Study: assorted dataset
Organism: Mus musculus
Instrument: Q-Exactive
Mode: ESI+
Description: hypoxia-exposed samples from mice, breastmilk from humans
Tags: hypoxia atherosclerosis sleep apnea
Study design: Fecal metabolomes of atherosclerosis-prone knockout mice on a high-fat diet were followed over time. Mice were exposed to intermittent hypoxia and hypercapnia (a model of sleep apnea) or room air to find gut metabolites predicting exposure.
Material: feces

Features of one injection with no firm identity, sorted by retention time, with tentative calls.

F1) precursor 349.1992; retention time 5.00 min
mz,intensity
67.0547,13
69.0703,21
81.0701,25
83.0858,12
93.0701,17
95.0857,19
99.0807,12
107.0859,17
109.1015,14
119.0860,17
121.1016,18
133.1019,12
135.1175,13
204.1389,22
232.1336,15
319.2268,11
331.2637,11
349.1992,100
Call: Ion C18H30NaO5+, likely [M+Na]+ of C18H30O5; structure open. Another ion of the same compound would help confirm this. (p = 0.76).
Annotated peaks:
- 349.1992 = precursor
- 133.1019 = C10H13+
- 119.0860 = C9H11+
- 109.1015 = C8H13+
- 107.0859 = C8H11+
- 99.0807 = C6H11O+
- 95.0857 = C7H11+
- 93.0701 = C7H9+
- 83.0858 = C6H11+
- 81.0701 = C6H9+
- 69.0703 = C5H9+
- 67.0547 = C5H7+

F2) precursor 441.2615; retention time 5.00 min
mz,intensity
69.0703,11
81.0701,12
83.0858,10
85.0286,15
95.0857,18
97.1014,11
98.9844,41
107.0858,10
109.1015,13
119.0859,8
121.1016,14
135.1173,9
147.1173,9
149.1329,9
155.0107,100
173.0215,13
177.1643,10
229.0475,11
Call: Tentatively the lipid LPG O-14:1 (C20H41O8P, [M+H]+). (p = 0.69).
Annotated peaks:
- 229.0475 = C6H14O7P+
- 177.1643 = C13H21+
- 173.0215 = C3H10O6P+
- 155.0107 = C3H8O5P+
- 149.1329 = C11H17+
- 147.1173 = C11H15+
- 119.0859 = C9H11+
- 109.1015 = C8H13+
- 107.0858 = C8H11+
- 98.9844 = H4O4P+
- 97.1014 = C7H13+
- 95.0857 = C7H11+
- 85.0286 = C4H5O2+
- 83.0858 = C6H11+
- 81.0701 = C6H9+
- 69.0703 = C5H9+

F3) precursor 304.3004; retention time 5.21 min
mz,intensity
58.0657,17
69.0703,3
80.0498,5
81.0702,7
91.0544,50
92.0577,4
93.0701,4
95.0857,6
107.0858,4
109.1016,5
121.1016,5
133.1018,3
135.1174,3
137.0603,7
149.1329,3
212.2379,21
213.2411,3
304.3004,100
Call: Tentatively Benzododecinium, CCCCCCCCCCCC[N+](C)(C)Cc1ccccc1 or a related isomer (C21H38N, [M]+). This scan alone may not settle the call. (p = 0.63).
Structure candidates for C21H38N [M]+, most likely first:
- 0.63 Benzododecinium, CCCCCCCCCCCC[N+](C)(C)Cc1ccccc1
- 0.05 Cetylpyridinium, CCCCCCCCCCCCCCCC[n+]1ccccc1
- 0.32 not listed
Annotated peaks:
- 304.3004 = precursor
- 212.2379 = C14H30N+ (loss of C7H8)
- 149.1329 = C11H17+ (loss of C10H21N)
- 133.1018 = C10H13+ (loss of C11H25N)
- 109.1016 = C8H13+ (loss of C13H25N)
- 107.0858 = C8H11+ (loss of C13H27N)
- 95.0857 = C7H11+
- 93.0701 = C7H9+
- 91.0544 = C7H7+
- 81.0702 = C6H9+
- 80.0498 = C5H6N+
- 69.0703 = C5H9+
- 58.0657 = C3H8N+

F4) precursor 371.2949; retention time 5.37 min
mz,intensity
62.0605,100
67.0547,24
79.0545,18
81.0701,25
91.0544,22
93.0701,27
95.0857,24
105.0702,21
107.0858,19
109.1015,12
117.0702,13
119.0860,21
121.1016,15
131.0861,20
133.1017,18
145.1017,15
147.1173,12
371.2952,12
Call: Composition C25H39O2+; not identified further. Likely class: Steroids and steroid derivatives. (p = 1.00).
Structure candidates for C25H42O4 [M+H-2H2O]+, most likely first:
- 0.08 Methyl Deoxycholate, COC(=O)CCC(C)C1CCC2C3CCC4CC(O)CCC4(C)C3CC(O)C12C
- 0.03 COC(=O)CCC(C)C1CCC2C3CCC4CC(O)CCC4(C)C3C(O)CC12C
- 0.89 not listed
Annotated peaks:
- 371.2952 = precursor
- 147.1173 = C11H15+
- 145.1017 = C11H13+
- 133.1017 = C10H13+
- 131.0861 = C10H11+
- 119.0860 = C9H11+
- 117.0702 = C9H9+
- 109.1015 = C8H13+
- 107.0858 = C8H11+
- 105.0702 = C8H9+
- 95.0857 = C7H11+
- 93.0701 = C7H9+
- 91.0544 = C7H7+
- 81.0701 = C6H9+
- 79.0545 = C6H7+
- 67.0547 = C5H7+

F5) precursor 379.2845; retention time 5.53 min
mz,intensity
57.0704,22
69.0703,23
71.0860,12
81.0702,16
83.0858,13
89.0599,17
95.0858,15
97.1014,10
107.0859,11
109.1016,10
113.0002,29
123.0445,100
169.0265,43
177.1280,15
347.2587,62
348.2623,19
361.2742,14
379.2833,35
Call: Ion C23H39O4+, likely [M+H]+ of C23H38O4; structure open. (p = 0.81).
Annotated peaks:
- 379.2833 = precursor
- 361.2742 = C23H37O3+ (loss of H2O)
- 347.2587 = C22H35O3+ (loss of CH4O)
- 177.1280 = C12H17O+
- 123.0445 = C7H7O2+
- 109.1016 = C8H13+
- 107.0859 = C8H11+
- 97.1014 = C7H13+
- 95.0858 = C7H11+
- 83.0858 = C6H11+
- 81.0702 = C6H9+
- 71.0860 = C5H11+
- 69.0703 = C5H9+
- 57.0704 = C4H9+

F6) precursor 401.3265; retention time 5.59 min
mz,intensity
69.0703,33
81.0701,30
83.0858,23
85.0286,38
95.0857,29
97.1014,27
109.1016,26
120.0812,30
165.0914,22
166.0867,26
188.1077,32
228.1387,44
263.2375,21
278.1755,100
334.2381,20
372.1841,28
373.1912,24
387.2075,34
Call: Small ions: 120.0812 C8H10N+, 109.1016 C8H13+, 97.1014 C7H13+, 95.0857 C7H11+, 85.0286 C4H5O2+, 83.0858 C6H11+, 81.0701 C6H9+, 69.0703 C5H9+. Possible markers: 120.0812 (phenylalanine immonium).

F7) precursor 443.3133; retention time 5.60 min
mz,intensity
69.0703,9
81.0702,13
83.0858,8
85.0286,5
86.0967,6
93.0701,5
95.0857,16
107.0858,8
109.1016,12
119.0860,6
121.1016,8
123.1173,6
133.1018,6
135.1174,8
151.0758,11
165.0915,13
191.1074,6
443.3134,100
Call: Small ions: 133.1018 C10H13+, 123.1173 C9H15+, 119.0860 C9H11+, 109.1016 C8H13+, 107.0858 C8H11+, 95.0857 C7H11+, 93.0701 C7H9+, 86.0967 C5H12N+, 85.0286 C4H5O2+, 83.0858 C6H11+, 81.0702 C6H9+, 69.0703 C5H9+. Possible markers: 86.0967 (leucine or isoleucine immonium). Ranked ion formulas (unconfirmed): C23H43N2O6+, score 0.23.

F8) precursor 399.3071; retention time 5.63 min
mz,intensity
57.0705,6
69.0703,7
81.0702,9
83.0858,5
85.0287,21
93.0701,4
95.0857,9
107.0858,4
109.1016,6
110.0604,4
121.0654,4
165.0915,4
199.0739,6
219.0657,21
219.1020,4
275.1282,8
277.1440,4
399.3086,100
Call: Small ions: 121.0654 C8H9O+, 110.0604 C6H8NO+, 109.1016 C8H13+, 107.0858 C8H11+, 95.0857 C7H11+, 93.0701 C7H9+, 85.0287 C4H5O2+, 83.0858 C6H11+, 81.0702 C6H9+, 69.0703 C5H9+, 57.0705 C4H9+.
